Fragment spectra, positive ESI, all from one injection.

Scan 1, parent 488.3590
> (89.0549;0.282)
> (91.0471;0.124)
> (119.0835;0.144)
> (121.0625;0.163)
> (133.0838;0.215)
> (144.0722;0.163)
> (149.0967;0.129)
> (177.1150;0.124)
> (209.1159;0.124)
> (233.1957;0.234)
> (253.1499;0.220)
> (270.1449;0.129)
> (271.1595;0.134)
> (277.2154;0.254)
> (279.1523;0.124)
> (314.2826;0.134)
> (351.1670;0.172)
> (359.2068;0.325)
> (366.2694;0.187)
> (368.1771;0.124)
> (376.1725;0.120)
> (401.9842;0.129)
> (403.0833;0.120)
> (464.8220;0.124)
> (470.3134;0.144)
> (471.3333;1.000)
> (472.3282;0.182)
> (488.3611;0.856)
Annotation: The ion is C26H50NO7+. This scan alone may not settle the call. Eluted at 448 s.

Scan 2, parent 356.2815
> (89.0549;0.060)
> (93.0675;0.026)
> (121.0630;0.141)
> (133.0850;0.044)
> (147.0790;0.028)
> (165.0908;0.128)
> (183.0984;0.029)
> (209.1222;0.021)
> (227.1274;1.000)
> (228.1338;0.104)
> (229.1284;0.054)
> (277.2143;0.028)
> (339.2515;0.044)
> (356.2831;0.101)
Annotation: [M+NH4]+ of C20H34O4; best candidate, uncertain: CC(C)(C)CC(C)(C)c1ccc(OCCOCCOCCO)cc1. Eluted at 450 s.
Structure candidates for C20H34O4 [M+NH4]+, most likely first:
  CC(C)(C)CC(C)(C)c1ccc(OCCOCCOCCO)cc1: 0.53
  CCCCCC(C)(C)c1ccc(OCCOCCOCCO)cc1: 0.06
  other: 0.41
Peak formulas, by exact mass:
  121.0630: C8H9O+
  165.0908: C10H13O2+
  227.1274: C12H19O4+
  339.2515: C20H35O4+ (NH3 lost)

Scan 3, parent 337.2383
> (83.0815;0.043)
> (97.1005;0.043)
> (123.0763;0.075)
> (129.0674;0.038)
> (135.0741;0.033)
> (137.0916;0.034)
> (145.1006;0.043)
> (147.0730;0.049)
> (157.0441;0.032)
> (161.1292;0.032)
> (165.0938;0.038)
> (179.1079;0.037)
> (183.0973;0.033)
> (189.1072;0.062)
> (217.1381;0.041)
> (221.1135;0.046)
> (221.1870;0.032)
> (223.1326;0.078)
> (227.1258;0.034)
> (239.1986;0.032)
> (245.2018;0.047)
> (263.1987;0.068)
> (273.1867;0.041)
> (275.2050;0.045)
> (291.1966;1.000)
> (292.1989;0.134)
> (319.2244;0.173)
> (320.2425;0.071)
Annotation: Likely formula C20H32O4 ([M+H]+, ion C20H33O4+). Eluted at 500 s.
Peak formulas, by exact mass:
  97.1005: C7H13+
  145.1006: C11H13+
  223.1326: C13H19O3+
  263.1987: C17H27O2+ (C3H6O2 lost)
  291.1966: C18H27O3+ (C2H6O lost)
  319.2244: C20H31O3+ (H2O lost)

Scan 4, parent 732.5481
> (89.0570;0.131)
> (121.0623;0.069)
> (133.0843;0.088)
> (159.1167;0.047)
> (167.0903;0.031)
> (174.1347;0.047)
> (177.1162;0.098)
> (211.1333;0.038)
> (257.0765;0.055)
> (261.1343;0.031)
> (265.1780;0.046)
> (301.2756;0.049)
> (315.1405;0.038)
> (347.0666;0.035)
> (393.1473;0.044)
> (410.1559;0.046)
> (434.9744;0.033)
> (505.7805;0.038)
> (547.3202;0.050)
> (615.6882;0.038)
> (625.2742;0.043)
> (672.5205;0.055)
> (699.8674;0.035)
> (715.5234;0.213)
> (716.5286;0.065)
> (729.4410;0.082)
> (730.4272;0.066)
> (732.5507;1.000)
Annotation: Best ion formula, uncertain: C36H78NO13+. This scan alone may not settle the call. Eluted at 502 s.

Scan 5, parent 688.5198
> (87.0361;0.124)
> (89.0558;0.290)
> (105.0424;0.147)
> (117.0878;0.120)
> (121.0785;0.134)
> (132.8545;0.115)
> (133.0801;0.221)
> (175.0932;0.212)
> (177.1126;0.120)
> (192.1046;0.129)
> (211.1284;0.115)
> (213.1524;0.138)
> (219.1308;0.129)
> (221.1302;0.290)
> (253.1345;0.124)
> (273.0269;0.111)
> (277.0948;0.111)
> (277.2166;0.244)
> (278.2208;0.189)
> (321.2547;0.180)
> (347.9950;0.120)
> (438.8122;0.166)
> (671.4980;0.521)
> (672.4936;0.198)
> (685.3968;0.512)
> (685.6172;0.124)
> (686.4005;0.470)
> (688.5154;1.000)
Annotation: The ion is C34H74NO12+. This scan alone may not settle the call. Eluted at 505 s.

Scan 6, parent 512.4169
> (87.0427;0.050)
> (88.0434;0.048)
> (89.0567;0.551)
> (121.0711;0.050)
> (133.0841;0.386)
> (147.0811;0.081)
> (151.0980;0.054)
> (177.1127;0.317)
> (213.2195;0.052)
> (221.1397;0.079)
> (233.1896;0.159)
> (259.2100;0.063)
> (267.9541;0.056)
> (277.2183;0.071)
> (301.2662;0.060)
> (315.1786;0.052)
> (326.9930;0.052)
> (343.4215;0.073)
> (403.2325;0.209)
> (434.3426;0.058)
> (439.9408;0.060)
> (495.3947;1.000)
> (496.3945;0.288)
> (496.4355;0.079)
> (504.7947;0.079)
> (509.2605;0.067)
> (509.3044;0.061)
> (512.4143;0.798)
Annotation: The ion is C26H58NO8+. This scan alone may not settle the call. Eluted at 506 s.

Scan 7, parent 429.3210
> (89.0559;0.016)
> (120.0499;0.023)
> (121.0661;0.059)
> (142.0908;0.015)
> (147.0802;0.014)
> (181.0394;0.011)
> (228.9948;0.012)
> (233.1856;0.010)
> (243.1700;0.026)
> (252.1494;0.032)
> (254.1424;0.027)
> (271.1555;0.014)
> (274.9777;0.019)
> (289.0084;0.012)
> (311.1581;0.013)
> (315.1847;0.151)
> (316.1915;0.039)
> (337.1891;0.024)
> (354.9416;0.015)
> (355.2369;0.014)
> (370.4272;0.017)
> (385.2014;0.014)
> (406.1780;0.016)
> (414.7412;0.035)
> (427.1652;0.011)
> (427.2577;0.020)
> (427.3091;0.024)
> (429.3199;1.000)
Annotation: Best ion formula, uncertain: C22H46NaO6+. Another ion of the same compound would help confirm this. Eluted at 509 s.

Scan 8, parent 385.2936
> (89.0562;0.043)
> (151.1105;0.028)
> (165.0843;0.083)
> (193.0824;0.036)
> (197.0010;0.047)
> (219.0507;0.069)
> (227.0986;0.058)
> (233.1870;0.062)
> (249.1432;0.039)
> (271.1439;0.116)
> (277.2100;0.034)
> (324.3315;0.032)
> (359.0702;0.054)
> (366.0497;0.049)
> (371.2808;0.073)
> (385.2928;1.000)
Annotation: The ion is C20H42NaO5+. Another ion of the same compound would help confirm this. Eluted at 509 s.

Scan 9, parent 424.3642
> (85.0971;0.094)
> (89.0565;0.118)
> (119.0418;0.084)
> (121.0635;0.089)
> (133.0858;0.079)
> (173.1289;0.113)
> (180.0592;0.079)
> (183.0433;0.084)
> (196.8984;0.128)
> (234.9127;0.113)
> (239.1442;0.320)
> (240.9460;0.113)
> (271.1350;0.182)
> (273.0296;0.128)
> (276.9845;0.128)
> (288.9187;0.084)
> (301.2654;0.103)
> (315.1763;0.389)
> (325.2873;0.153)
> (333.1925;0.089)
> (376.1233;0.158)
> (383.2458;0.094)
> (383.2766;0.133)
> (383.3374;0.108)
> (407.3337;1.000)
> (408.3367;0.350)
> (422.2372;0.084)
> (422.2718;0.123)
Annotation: The ion is C22H50NO6+. This scan alone may not settle the call. Much of the strong signal is not assigned to this ion. Eluted at 509 s.

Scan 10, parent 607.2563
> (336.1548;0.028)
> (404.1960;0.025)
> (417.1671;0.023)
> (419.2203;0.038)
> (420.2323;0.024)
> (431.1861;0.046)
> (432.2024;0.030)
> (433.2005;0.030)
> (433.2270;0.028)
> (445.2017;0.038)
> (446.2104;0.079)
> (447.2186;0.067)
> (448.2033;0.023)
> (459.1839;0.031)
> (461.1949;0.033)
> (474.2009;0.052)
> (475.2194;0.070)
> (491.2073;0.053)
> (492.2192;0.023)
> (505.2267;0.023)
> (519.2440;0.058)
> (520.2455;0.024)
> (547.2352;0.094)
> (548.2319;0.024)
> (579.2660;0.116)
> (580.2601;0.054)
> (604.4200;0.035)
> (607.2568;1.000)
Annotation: Best ion formula, uncertain: C35H35N4O6+. This scan alone may not settle the call. Eluted at 536 s.
Peak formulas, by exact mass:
  336.1548: C16H22N3O5+
  420.2323: C30H30NO+
  433.2270: C30H29N2O+
  445.2017: C29H25N4O+
  446.2104: C31H28NO2+
  461.1949: C29H25N4O2+
  475.2194: C28H31N2O5+
  491.2073: C30H27N4O3+
  492.2192: C32H30NO4+
  547.2352: C33H31N4O4+ (C2H4O2 lost)
  607.2568: C35H35N4O6+ (precursor)

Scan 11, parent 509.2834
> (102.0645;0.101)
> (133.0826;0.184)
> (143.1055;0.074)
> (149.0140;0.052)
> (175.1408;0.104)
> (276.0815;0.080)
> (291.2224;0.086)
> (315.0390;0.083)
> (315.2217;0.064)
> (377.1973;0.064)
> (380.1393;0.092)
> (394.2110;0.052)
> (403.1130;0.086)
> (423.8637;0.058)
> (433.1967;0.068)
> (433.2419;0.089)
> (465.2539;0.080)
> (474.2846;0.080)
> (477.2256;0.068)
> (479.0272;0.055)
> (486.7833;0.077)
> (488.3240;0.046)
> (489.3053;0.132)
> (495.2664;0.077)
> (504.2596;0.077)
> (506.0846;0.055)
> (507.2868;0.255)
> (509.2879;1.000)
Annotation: Best ion formula, uncertain: C26H46KO7+. Another ion of the same compound would help confirm this. Eluted at 541 s.

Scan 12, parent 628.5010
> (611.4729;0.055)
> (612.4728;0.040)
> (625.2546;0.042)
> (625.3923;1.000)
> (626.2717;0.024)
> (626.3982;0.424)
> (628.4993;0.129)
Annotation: Likely formula C32H66O10 ([M+NH4]+, ion C32H70NO10+). Much of the strong signal is not assigned to this ion. Eluted at 570 s.

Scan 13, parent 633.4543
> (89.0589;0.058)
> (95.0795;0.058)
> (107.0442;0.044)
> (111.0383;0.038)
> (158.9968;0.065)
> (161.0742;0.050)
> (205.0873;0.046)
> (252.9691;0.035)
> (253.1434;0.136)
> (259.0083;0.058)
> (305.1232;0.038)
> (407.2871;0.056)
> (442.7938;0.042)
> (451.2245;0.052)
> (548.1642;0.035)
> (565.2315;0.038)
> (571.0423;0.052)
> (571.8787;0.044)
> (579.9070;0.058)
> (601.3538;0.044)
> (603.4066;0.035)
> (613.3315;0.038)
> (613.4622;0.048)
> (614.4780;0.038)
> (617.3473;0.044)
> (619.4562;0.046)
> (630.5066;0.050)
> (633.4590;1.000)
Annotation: Best ion formula, uncertain: C32H66NaO10+. Another ion of the same compound would help confirm this. Eluted at 571 s.

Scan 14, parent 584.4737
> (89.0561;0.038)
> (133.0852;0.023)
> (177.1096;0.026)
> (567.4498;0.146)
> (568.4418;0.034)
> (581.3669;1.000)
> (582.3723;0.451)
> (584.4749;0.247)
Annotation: Likely formula C30H62O9 ([M+NH4]+, ion C30H66NO9+). Much of the strong signal is not assigned to this ion. Eluted at 572 s.

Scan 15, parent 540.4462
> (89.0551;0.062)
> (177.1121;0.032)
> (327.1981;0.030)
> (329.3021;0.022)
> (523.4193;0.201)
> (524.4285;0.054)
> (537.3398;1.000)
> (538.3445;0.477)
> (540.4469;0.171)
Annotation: Best ion formula, uncertain: C28H62NO8+. Much of the strong signal is not assigned to this ion. Eluted at 573 s.

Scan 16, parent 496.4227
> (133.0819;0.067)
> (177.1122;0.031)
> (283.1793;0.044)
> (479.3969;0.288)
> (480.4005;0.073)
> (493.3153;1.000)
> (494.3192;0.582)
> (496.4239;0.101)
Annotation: Likely formula C26H54O7 ([M+NH4]+, ion C26H58NO7+). Much of the strong signal is not assigned to this ion. Eluted at 575 s.

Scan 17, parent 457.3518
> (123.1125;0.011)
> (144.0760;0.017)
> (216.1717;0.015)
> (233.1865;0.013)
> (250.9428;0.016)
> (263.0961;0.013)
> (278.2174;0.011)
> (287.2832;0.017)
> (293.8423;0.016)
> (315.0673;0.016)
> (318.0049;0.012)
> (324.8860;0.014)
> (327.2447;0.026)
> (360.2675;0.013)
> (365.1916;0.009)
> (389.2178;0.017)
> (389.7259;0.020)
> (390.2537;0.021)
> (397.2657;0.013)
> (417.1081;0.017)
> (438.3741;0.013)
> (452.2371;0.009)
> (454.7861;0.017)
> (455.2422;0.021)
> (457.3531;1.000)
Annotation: The ion is C24H50NaO6+. Another ion of the same compound would help confirm this. Eluted at 578 s.

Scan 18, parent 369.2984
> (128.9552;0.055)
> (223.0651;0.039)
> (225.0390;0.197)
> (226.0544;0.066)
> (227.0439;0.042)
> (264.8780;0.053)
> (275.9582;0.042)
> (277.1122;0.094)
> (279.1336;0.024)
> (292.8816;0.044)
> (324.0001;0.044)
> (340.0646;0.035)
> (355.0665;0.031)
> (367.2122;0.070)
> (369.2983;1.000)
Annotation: The ion is C20H42NaO4+. Another ion of the same compound would help confirm this. Eluted at 580 s.

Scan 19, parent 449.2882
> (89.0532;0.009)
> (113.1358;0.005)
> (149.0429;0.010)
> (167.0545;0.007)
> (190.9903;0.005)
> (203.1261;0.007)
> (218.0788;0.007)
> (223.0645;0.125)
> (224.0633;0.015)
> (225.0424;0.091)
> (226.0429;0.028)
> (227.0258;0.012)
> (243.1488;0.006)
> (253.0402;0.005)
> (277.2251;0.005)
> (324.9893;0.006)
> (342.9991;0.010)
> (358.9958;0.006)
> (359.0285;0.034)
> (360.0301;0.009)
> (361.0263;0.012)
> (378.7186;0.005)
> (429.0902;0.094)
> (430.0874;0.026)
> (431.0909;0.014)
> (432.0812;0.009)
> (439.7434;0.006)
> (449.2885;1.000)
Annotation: Reads as siloxane background ion. Eluted at 633 s.

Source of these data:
Species: Citrus sinensis
Mass spectrometer: maXis 4G
Study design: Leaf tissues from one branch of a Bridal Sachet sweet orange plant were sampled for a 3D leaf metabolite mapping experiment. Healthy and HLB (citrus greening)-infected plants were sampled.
Run details: extract: ethanol (100%); material: leaf
Project: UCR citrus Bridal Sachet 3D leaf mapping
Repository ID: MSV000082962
